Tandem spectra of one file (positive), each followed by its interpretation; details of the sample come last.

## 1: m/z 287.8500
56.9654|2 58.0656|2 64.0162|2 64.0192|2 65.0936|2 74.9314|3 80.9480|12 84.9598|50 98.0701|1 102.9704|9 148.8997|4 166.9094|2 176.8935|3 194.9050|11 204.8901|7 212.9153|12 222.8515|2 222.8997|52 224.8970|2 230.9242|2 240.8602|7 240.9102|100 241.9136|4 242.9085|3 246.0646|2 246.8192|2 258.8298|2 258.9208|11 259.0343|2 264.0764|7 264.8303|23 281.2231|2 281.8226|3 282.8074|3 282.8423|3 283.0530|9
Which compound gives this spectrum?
Reads as inorganic or metal-containing ion. (p = 0.80). Retention 0.8 min.

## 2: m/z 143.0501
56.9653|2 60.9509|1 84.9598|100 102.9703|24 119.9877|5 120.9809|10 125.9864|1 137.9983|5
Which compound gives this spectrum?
The ion is C5H12NaOS+. This ion alone may not settle the call. Much of the strong signal is not assigned to this ion. Retention 0.8 min.

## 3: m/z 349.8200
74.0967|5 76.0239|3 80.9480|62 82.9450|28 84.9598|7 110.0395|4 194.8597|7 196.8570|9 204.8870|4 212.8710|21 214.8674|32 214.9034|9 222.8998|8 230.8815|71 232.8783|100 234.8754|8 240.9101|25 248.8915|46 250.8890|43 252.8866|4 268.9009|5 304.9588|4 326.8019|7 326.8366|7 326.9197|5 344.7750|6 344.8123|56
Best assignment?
Reads as inorganic or metal-containing ion. (p = 0.80). Retention 0.8 min.

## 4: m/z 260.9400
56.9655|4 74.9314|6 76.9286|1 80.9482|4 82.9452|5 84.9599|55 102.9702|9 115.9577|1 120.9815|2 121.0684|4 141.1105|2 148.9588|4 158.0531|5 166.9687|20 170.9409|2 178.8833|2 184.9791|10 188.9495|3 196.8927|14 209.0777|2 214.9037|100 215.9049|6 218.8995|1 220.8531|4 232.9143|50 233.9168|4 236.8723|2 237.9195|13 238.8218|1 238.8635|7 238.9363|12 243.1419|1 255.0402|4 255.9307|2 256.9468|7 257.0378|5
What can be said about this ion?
Reads as inorganic or metal-containing ion. (p = 0.80). Retention 0.8 min.

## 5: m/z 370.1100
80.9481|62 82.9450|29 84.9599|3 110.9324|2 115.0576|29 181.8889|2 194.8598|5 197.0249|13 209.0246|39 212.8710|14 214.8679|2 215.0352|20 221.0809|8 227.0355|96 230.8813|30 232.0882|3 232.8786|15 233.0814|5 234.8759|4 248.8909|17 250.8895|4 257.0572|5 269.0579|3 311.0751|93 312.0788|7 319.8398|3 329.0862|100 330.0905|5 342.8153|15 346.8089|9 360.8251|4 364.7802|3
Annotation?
Tentative composition C14H21NNaO9+. This ion alone may not settle the call. Retention 0.8 min.

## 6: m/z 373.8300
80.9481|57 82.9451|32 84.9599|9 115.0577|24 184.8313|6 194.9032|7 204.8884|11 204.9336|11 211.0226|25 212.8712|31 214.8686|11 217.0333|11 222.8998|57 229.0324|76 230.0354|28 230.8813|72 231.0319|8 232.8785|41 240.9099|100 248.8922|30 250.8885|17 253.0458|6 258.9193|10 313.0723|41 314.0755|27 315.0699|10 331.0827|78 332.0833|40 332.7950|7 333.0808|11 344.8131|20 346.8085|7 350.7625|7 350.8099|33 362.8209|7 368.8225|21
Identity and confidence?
Reads as inorganic or metal-containing ion. (p = 0.80). Retention 0.8 min.

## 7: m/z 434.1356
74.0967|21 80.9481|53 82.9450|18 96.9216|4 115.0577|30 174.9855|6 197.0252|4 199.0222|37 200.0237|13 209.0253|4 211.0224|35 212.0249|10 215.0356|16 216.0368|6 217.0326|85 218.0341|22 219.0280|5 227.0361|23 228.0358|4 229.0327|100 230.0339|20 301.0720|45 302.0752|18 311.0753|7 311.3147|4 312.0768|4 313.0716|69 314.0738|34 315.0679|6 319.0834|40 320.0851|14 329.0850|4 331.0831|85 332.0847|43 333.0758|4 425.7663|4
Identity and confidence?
Small ions: 74.0967 C4H12N+. Candidate ion formulas, none certain: C18H25N3NaO6S+, score 0.15. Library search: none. Retention 0.9 min.

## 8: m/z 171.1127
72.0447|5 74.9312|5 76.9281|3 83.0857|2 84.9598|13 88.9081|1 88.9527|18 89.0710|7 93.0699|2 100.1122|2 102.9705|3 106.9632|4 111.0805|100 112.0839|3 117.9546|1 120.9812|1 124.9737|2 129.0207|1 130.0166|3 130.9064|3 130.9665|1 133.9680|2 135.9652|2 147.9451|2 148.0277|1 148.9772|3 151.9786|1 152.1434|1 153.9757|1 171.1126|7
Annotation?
Ion C8H15N2O2+, likely [M+H]+ of C8H14N2O2; structure open. (p = 0.85). Retention 0.9 min.
Annotated peaks: 171.1126 = C8H15N2O2+ (precursor) | 111.0805 = C7H11O+ | 89.0710 = C3H9N2O+ | 72.0447 = C3H6NO+

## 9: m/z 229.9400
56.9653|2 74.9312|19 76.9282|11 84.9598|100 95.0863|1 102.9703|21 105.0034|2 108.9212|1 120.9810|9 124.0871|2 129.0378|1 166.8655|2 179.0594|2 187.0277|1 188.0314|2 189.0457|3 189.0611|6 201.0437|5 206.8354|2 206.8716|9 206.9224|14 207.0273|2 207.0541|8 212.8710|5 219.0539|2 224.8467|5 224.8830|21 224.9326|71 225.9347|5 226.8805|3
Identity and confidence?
Reads as inorganic or metal-containing ion. (p = 0.80). Retention 0.9 min.

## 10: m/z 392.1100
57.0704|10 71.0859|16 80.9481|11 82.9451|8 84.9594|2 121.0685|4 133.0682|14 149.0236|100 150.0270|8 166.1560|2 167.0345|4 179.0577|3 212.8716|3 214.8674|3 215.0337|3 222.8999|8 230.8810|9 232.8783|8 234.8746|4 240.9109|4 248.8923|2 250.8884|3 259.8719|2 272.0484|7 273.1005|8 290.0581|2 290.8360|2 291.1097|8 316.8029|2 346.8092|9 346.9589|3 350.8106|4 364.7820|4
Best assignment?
Small ions: 71.0859 C5H11+, 57.0704 C4H9+. No formula scored well. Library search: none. Retention 0.9 min.

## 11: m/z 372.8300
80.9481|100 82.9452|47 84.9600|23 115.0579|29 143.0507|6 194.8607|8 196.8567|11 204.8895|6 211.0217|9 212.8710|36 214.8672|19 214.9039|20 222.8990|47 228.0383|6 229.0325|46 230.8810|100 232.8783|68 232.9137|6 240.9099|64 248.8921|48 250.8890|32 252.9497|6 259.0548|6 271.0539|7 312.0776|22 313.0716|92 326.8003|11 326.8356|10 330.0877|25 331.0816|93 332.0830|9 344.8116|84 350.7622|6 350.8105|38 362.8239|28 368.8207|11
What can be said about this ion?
Reads as inorganic or metal-containing ion. (p = 0.80). Retention 0.9 min.

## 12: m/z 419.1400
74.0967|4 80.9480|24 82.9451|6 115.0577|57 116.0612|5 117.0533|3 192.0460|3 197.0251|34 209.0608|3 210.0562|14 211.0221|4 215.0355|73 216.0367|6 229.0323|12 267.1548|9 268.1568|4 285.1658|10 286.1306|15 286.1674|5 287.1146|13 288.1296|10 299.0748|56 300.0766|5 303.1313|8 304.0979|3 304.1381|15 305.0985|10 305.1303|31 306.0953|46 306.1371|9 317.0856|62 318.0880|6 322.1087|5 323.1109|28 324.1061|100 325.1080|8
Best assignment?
No formula scored well. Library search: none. Retention 1.0 min.

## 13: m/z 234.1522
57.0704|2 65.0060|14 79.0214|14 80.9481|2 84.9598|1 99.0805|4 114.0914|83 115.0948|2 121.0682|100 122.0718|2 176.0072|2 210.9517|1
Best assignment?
Candidate ion formulas, none certain: C11H24NO2S+, score 0.88. The first would be C11H23NO2S as [M+H]+. Under C11H24NO2S+: assigned ions: 121.0682 C5H13OS+, 114.0914 C6H12NO+, 79.0214 C2H7OS+, 65.0060 CH5OS+. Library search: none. Retention 1.0 min.

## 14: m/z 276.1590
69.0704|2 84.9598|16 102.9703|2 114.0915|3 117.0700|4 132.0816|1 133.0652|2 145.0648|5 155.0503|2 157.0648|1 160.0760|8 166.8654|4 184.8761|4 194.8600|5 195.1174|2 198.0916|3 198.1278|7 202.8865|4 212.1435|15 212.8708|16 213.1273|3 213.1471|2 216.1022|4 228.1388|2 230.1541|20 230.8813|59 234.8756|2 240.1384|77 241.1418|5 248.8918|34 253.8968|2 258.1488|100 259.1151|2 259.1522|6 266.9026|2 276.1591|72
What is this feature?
Ion C16H22NO3+, likely [M+H]+ of C16H21NO3; structure open. (p = 0.78). Retention 1.0 min.
Annotated peaks: 276.1591 = C16H22NO3+ (precursor) | 258.1488 = C16H20NO2+ | 240.1384 = C16H18NO+ | 230.1541 = C15H20NO+ | 212.1435 = C15H18N+ | 198.1278 = C14H16N+ | 160.0760 = C10H10NO+ | 145.0648 = C10H9O+

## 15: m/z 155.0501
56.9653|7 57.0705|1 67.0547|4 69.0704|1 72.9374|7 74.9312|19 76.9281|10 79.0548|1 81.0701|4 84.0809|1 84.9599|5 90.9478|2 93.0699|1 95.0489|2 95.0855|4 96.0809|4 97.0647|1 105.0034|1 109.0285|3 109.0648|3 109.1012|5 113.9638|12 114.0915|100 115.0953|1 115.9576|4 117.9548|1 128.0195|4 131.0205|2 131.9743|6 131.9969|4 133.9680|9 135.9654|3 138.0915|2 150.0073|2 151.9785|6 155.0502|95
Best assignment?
The ion is C6H12NaOS+. This ion alone may not settle the call. Much of the strong signal is not assigned to this ion. Retention 1.0 min.

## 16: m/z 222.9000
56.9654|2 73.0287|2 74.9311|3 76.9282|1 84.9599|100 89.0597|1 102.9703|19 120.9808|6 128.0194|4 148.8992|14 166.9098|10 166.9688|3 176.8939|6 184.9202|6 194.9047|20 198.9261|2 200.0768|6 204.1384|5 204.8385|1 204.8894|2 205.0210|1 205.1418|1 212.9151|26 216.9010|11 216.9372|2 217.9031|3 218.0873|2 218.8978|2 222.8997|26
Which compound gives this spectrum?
Reads as inorganic or metal-containing ion. (p = 0.80). Retention 1.0 min.

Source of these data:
Source given for the study: environmental samples
MS platform: Q Exactive
Preparation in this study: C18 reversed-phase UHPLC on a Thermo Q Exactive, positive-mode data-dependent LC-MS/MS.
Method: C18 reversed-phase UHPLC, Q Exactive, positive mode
Dataset: EMP 500 Metabolomics
